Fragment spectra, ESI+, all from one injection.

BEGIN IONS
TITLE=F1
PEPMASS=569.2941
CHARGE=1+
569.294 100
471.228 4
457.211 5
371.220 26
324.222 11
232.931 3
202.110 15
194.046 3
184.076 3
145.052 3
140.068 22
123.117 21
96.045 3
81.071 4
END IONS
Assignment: Best ion formula, uncertain: C27H46NaO11+. This ion alone may not settle the call. Retention 237 s.

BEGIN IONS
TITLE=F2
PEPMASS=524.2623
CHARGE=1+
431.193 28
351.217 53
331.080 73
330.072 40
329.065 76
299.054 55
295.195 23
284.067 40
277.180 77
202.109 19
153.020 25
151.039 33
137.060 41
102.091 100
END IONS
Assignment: No confident formula. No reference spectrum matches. Retention 235 s.

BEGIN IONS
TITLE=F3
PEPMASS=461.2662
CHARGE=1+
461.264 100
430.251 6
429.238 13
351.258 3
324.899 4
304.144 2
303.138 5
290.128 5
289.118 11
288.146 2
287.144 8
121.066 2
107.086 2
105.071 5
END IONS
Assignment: Fragments with one fitting formula: 107.086 C8H11+. No confident formula. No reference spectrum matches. Retention 236 s.

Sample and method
Organism or sample type: Zea mays with Bacillus subtilis
Acquired on: Q-Exactive
Preparation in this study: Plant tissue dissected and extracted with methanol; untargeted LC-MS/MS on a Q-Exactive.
Treatment: Bacillus subtilis inoculation
Material: corn plant tissue
Extract: methanol
Title: Corn-Bacillus Interaction V
